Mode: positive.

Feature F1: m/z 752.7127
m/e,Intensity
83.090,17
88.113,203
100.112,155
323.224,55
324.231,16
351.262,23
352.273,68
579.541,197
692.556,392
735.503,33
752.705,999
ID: Low-mass fragments fit 100.112 C6H14N+, 88.113 C5H14N+. It comes off at 9.3 min.

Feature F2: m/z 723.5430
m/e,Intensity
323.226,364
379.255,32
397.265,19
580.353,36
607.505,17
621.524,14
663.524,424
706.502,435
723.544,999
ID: Mass differences fit C2H4O2 to 663.524. Tentative formulas, best first: C39H77N2NaO6P+, score 0.13. It comes off at 8.8 min.

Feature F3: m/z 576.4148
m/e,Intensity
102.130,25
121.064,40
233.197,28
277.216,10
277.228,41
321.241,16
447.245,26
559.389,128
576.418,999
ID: Mass differences fit NH3 to 559.389. It comes off at 9.5 min.

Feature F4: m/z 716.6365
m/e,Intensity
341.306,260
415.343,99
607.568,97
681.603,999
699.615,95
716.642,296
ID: Mass differences fit H2O + NH3 to 681.603. Tentatively CCCCCCCCCCCCCCCCCC(=O)OCC(O)COCC(CO)OC(=O)CCCCCCCCCCCCCCCCC or a related isomer (C42H82O7, [M+NH4]+). Class: Glycerolipids. It comes off at 8.3 min.
Ranked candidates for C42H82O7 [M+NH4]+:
- CCCCCCCCCCCCCCCCCC(=O)OCC(O)COCC(O)COC(=O)CCCCCCCCCCCCCCCCC (12%)
- CCCCCCCCCCCCCCCCCC(=O)OCC(COCC(O)CO)OC(=O)CCCCCCCCCCCCCCCCC (7%)
- CCCCCCCCCCCCCCCCCC(=O)OC(CO)COCC(CO)OC(=O)CCCCCCCCCCCCCCCCC (6%)
- CCCCCCCCCCCCCCCCCC(=O)OCC(O)COCC(CO)OC(=O)CCCCCCCCCCCCCCCCC (4%)
- CCCCCCCCCCCCCCCCCC(=O)OCC(COC(=O)CCCCCCCCCCCCCCCCC)OCC(O)CO (in silico) (3%)
- other (68%)

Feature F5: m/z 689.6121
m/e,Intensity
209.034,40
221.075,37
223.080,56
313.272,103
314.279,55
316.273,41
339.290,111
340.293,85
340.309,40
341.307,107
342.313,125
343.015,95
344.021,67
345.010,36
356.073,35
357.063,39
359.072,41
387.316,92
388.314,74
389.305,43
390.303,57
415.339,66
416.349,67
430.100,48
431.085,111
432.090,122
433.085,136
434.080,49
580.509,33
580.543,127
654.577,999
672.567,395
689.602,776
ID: Mass differences fit H2O + NH3 to 654.577. Tentative composition C40H82NO7+. What was isolated is the M+1 isotope of that ion. It comes off at 8.0 min.

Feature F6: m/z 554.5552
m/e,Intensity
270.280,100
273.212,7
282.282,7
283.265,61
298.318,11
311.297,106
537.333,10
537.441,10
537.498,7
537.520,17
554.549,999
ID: Tentative formulas, best first: C35H72NO3+, score 0.30. It comes off at 8.4 min.

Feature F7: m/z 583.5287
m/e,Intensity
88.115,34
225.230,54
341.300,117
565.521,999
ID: Mass differences fit H2O to 565.521. C36H71O5+; most likely C36H70O5 as [M+H]+. No structure assigned. It comes off at 8.2 min.

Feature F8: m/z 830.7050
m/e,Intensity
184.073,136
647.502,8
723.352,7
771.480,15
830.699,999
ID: Probably PC O-40:1, C48H96NO7P, as [M+H]+. It comes off at 9.3 min.

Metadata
Run type: pooled QC
Dataset: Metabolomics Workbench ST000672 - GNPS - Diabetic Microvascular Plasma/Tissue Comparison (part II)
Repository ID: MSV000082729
